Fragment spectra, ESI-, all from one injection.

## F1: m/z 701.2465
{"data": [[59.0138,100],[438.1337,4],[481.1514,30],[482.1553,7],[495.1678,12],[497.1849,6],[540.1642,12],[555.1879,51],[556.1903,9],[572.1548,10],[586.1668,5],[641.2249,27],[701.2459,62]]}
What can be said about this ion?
Mass differences fit C2H4O2 to 641.2249, C6H10O4 to 555.1879. Candidate ion formulas, none certain: C35H40F2N2O9P- (100% of fragment height). If right, neutral C35H41F2N2O9P, [M-H]-. Assuming C35H40F2N2O9P-: peaks explained: 641.2249 C33H36F2N2O7P-, 555.1879 C29H30F2N2O5P-, 540.1642 C32H24F2NO5-, 59.0138 C2H3O2-. Collision energy 27.5.

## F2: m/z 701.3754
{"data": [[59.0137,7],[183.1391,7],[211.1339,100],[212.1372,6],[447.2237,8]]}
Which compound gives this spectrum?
Candidate ion formulas, none certain: C35H57O14- (88% of fragment height). Assuming C35H57O14-: fragment formulas: 447.2237 C21H35O10-, 211.1339 C12H19O3-, 183.1391 C11H19O2-, 59.0137 C2H3O2-. Collision energy 27.5.

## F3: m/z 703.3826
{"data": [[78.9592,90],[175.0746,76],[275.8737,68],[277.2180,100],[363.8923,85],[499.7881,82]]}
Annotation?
Ion formula probably C35H60O12P-. Much of the strong signal is not assigned to this ion. Collision energy 27.5.

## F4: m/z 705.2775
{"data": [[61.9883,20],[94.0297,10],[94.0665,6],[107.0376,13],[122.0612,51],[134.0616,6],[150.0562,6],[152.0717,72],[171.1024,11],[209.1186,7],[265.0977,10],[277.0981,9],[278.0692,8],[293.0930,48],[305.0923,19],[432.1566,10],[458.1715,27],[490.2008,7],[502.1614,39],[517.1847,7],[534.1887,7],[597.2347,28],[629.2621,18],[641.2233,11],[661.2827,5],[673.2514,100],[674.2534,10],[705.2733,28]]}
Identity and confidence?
Mass differences fit CH4O to 673.2514. By mass alone: 171.1024 C9H15O3-, 152.0717 C8H10NO2-, 122.0612 C7H8NO-, 94.0665 C6H8N-, 94.0297 C5H4NO-. Candidate ion formulas, none certain: C36H41N4O11- (97% of fragment height). Collision energy 27.5.

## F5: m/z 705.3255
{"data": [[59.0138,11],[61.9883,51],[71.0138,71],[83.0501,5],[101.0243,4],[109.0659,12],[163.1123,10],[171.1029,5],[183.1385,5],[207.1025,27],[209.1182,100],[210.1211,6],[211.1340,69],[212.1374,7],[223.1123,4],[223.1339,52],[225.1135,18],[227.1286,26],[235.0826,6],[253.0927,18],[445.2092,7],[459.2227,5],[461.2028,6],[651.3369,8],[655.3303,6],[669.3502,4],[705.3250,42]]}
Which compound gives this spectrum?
By mass alone: 171.1029 C9H15O3-, 109.0659 C7H9O-, 83.0501 C5H7O-, 71.0138 C3H3O2-, 59.0138 C2H3O2-. Candidate ion formulas, none certain: C35H49N2O13- (88% of fragment height). Collision energy 27.5.

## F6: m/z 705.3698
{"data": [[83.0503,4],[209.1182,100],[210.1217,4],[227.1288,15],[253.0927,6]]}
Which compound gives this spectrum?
Ion formula probably C34H57O15-. Collision energy 27.5.
Assigned peaks: 83.0503 C5H7O-; 209.1182 C12H17O3-; 227.1288 C12H19O4-; 253.0927 C9H17O8-

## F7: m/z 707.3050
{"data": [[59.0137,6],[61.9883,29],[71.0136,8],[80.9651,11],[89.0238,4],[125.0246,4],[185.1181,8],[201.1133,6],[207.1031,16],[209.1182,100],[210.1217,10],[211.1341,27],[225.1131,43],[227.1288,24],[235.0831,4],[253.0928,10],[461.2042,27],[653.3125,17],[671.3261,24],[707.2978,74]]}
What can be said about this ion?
By mass alone: 71.0136 C3H3O2-, 59.0137 C2H3O2-. Collision energy 27.5.

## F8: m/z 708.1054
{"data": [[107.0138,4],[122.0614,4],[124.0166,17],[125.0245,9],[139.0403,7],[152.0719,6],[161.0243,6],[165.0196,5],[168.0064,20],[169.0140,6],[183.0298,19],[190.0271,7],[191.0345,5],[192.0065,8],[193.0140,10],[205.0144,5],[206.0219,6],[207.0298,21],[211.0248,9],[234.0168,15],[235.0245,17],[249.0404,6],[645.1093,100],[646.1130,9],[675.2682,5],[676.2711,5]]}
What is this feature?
Candidate ion formulas, none certain: C29H26NO20- (92% of fragment height). If right, neutral C29H27NO20, [M-H]-. Assuming C29H26NO20-: assigned ions: 249.0404 C12H9O6-, 235.0245 C11H7O6-, 211.0248 C9H7O6-, 207.0298 C10H7O5-, 193.0140 C9H5O5-, 191.0345 C10H7O4-, 183.0298 C8H7O5-, 169.0140 C7H5O5-, 165.0196 C8H5O4-, 161.0243 C9H5O3-, 152.0719 C8H10NO2-, 139.0403 C7H7O3-, 125.0245 C6H5O3-, 122.0614 C7H8NO-. Collision energy 27.5.

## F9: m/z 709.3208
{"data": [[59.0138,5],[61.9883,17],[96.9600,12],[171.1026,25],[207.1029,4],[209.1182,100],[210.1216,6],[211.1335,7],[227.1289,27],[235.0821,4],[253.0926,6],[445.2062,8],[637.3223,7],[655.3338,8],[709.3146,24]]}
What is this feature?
Ion formula probably C33H54ClO14-. Collision energy 27.5.
Assigned peaks: 59.0138 C2H3O2-; 171.1026 C9H15O3-; 207.1029 C12H15O3-; 209.1182 C12H17O3-; 211.1335 C12H19O3-; 227.1289 C12H19O4-; 235.0821 C9H15O7-; 253.0926 C9H17O8-; 655.3338 C33H51O13- (loss of H3ClO); 709.3146 precursor

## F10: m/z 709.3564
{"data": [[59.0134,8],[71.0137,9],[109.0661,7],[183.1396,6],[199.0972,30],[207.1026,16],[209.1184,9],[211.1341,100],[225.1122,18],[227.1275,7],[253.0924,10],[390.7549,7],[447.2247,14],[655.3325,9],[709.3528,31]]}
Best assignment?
By mass alone: 109.0661 C7H9O-, 71.0137 C3H3O2-, 59.0134 C2H3O2-. Collision energy 27.5.

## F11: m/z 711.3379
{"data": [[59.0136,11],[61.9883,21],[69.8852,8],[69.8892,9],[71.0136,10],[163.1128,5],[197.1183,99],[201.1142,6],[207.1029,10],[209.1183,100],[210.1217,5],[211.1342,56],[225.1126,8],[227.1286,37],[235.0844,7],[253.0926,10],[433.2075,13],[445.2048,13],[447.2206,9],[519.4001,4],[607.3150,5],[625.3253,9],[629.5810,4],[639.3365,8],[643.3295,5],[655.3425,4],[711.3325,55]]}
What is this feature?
By mass alone: 163.1128 C11H15O-, 71.0136 C3H3O2-, 59.0136 C2H3O2-. Collision energy 27.5.

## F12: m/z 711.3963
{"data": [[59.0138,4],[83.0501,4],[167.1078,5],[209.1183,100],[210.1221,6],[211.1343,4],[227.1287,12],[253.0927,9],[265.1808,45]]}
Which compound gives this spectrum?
Ion formula probably C37H59O13-. Collision energy 27.5.
Assigned peaks: 59.0138 C2H3O2-; 83.0501 C5H7O-; 167.1078 C10H15O2-; 209.1183 C12H17O3-; 211.1343 C12H19O3-; 227.1287 C12H19O4-; 253.0927 C9H17O8-; 265.1808 C16H25O3-

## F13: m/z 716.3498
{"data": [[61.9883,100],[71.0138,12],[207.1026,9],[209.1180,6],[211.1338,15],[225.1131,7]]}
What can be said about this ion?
Candidate ion formulas, none certain: C34H54NO15- (97% of fragment height). Assuming C34H54NO15-: assigned ions: 225.1131 C12H17O4-, 211.1338 C12H19O3-, 209.1180 C12H17O3-, 207.1026 C12H15O3-, 71.0138 C3H3O2-. Collision energy 27.5.

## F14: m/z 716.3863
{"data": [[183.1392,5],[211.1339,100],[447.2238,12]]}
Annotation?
Candidate ion formulas, none certain: C35H58NO14- (95% of fragment height). Assuming C35H58NO14-: fragments: 447.2238 C21H35O10-, 211.1339 C12H19O3-, 183.1392 C11H19O2-. Collision energy 27.5.

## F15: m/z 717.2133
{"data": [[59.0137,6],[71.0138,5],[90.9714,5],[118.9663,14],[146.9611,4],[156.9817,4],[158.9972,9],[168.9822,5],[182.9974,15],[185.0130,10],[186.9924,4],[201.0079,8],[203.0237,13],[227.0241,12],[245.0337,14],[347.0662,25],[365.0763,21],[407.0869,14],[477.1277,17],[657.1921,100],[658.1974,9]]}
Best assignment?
Mass differences fit C2H4O2 to 657.1921. By mass alone: 59.0137 C2H3O2-. Collision energy 27.5.

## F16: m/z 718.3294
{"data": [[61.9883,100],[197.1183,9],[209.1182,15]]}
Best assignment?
Candidate ion formulas, none certain: C33H52NO16- (95% of fragment height). Assuming C33H52NO16-: main product ions: 209.1182 C12H17O3-, 197.1183 C11H17O3-. Collision energy 27.5.

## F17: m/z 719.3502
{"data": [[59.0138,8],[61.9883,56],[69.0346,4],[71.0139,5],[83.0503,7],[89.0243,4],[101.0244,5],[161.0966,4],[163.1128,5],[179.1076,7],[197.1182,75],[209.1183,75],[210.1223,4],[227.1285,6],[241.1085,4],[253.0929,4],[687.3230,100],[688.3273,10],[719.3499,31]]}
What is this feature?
Ion formula probably C34H55O16-. Collision energy 27.5.
Assigned peaks: 59.0138 C2H3O2-; 69.0346 C4H5O-; 71.0139 C3H3O2-; 83.0503 C5H7O-; 89.0243 C3H5O3-; 101.0244 C4H5O3-; 161.0966 C11H13O-; 163.1128 C11H15O-; 179.1076 C11H15O2-; 197.1182 C11H17O3-; 209.1183 C12H17O3-; 227.1285 C12H19O4-; 241.1085 C12H17O5-; 253.0929 C9H17O8-; 687.3230 C33H51O15- (loss of CH4O); 719.3499 precursor

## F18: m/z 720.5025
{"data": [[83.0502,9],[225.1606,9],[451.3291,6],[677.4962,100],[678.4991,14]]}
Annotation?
Mass differences fit HNCO to 677.4962. By mass alone: 83.0502 C5H7O-. Collision energy 27.5.

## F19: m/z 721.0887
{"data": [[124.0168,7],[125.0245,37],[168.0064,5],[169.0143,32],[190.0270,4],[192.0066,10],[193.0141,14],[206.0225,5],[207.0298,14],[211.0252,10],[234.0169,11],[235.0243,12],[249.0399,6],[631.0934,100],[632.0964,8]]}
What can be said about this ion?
Candidate ion formulas, none certain: C30H25O21- (96% of fragment height). If right, neutral C30H26O21, [M-H]-. Assuming C30H25O21-: assigned ions: 631.0934 C28H23O17-, 249.0399 C12H9O6-, 235.0243 C11H7O6-, 211.0252 C9H7O6-, 207.0298 C10H7O5-, 193.0141 C9H5O5-, 169.0143 C7H5O5-, 125.0245 C6H5O3-. Collision energy 27.5.

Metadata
Species named by the depositors: Bergenia purpurascens
MS platform: Q Exactive
Study: Reference metabolome of Bergenia purpurascens, several tissues, redundant spectra removed
